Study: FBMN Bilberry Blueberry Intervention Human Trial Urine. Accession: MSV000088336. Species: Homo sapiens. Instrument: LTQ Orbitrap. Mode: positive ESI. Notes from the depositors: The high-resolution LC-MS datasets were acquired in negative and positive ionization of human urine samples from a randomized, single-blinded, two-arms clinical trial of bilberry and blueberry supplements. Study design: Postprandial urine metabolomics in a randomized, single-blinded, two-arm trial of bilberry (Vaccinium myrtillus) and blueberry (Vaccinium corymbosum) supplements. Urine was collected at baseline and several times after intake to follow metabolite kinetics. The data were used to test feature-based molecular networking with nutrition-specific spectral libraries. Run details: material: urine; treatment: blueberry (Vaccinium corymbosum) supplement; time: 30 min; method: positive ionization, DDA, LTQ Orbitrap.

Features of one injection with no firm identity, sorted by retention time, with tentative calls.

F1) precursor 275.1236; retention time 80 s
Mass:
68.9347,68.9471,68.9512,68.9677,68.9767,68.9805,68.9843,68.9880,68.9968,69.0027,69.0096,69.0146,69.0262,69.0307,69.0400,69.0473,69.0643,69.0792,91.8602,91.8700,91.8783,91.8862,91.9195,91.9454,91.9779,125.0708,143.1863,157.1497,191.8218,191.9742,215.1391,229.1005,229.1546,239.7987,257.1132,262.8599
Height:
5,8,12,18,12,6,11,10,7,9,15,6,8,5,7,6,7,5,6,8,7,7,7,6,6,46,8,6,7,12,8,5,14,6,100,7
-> Tentative formulas, best first: C11H19N2O6+ (31% of fragment height). The first would be C11H18N2O6 as [M+H]+. If C11H19N2O6+: main product ions: 257.1132 C11H17N2O5+, 125.0708 C6H9N2O+, 68.9968 C3HO2+. Precursor loses H2O to 257.1132.

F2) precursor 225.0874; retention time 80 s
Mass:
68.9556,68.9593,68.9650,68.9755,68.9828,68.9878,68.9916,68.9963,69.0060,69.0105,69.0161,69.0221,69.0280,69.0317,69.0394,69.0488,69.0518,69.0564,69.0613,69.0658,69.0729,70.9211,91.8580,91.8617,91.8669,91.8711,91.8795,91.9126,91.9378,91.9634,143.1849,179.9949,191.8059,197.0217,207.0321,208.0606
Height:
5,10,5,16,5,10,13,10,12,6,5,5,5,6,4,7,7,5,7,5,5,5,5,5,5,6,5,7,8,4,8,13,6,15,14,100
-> Best ion formula, uncertain: C10H13N2O4+. A better scan would help confirm this.
Assigned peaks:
  m/z 68.9963 C3HO2+
  m/z 208.0606 C10H10NO4+ (loss of NH3)

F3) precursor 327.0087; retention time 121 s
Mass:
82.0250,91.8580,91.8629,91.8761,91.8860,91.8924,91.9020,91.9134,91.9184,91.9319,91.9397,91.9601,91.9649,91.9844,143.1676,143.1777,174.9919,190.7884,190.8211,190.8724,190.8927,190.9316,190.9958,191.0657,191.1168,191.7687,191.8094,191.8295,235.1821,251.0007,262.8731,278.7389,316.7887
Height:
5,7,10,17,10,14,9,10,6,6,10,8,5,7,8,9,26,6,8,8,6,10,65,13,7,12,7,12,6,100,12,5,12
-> Reads as inorganic or metal-containing ion.

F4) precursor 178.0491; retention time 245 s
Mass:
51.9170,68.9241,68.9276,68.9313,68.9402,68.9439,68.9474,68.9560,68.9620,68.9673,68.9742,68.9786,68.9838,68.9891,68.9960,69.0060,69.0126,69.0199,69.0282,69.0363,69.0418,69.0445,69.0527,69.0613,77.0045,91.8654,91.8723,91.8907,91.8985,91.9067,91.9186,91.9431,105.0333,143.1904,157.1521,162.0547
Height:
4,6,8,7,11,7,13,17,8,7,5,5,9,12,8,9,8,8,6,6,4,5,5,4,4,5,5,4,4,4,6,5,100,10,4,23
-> Best ion formula, uncertain: C9H8NO3+. A better scan would help confirm this.
Assigned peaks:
  m/z 68.9960 C3HO2+
  m/z 105.0333 C7H5O+ (loss of C2H3NO2)

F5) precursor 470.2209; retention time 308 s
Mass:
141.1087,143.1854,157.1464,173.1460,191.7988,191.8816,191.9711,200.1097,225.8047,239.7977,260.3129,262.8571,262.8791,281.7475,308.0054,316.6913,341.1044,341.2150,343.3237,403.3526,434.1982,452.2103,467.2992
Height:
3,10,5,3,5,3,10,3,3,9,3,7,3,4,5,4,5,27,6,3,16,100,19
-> Tentative formulas, best first: C23H36NO7S+ (35% of fragment height). Precursor loses H2O to 452.2103, 2 H2O to 434.1982.

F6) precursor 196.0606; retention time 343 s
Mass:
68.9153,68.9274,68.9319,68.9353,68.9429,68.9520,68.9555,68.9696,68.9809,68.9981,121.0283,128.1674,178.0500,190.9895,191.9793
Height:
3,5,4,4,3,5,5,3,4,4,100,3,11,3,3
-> C9H10NO4+; most likely C9H9NO4 as [M+H]+. No structure assigned.
Possible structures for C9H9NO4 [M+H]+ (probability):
  m-Hydroxyhippuric acid, O=C(O)CNC(=O)c1cccc(O)c1: 0.10
  4-Hydroxyhippuric acid, O=C(O)CNC(=O)c1ccc(O)cc1: 0.06
  other: 0.84
Assigned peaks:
  m/z 121.0283 C7H5O2+ (loss of C2H5NO2)
  m/z 178.0500 C9H8NO3+ (loss of H2O)

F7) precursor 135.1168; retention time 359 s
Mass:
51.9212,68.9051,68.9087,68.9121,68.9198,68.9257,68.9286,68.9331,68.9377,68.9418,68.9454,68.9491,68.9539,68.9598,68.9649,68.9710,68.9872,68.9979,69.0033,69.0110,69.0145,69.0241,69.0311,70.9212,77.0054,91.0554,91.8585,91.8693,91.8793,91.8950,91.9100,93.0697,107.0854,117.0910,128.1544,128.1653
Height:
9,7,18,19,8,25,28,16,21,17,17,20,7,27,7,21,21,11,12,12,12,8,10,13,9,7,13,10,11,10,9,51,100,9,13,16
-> The ion is C10H15+. Some main peaks are unassigned, so the spectrum may be mixed.

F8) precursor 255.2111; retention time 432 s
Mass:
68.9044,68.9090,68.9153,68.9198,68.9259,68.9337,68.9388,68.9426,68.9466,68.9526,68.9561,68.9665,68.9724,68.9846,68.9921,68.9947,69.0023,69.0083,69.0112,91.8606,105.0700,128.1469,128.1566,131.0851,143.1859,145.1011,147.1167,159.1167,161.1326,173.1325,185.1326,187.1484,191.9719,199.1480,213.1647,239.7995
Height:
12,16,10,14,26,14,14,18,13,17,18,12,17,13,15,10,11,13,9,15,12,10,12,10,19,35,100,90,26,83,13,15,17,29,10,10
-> The ion is C19H27+. A better scan would help confirm this.
Possible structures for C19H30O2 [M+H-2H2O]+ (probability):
  CC12CCC3C(CCC4CC(O)CCC43C)C1=CCC2O: 0.06
  CC12C=CCC1C1C(O)CC3CC(O)CCC3(C)C1CC2: 0.05
  other: 0.89
Assigned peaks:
  m/z 105.0700 C8H9+
  m/z 131.0851 C10H11+
  m/z 145.1011 C11H13+
  m/z 147.1167 C11H15+
  m/z 159.1167 C12H15+ (loss of C7H12)
  m/z 161.1326 C12H17+ (loss of C7H10)
  m/z 173.1325 C13H17+ (loss of C6H10)
  m/z 185.1326 C14H17+ (loss of C5H10)
  m/z 187.1484 C14H19+ (loss of C5H8)
  m/z 199.1480 C15H19+ (loss of C4H8)

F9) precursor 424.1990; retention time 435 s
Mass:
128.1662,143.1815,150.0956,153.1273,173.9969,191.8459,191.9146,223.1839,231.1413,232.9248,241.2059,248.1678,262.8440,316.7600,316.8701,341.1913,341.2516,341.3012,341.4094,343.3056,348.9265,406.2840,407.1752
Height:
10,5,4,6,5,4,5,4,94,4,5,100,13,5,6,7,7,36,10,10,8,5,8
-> Precursor loses C6H8O6 to 248.1678.

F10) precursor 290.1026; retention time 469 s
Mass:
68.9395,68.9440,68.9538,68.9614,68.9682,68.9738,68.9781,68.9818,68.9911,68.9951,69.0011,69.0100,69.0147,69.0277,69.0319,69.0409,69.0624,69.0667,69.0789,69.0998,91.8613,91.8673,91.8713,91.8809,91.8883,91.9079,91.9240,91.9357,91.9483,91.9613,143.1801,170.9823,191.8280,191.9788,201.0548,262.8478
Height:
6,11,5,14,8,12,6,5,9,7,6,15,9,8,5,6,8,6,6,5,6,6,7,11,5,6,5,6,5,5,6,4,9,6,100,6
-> Best ion formula, uncertain: C15H16NO5+. A better scan would help confirm this.
Assigned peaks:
  m/z 201.0548 C12H9O3+ (loss of C3H7NO2)
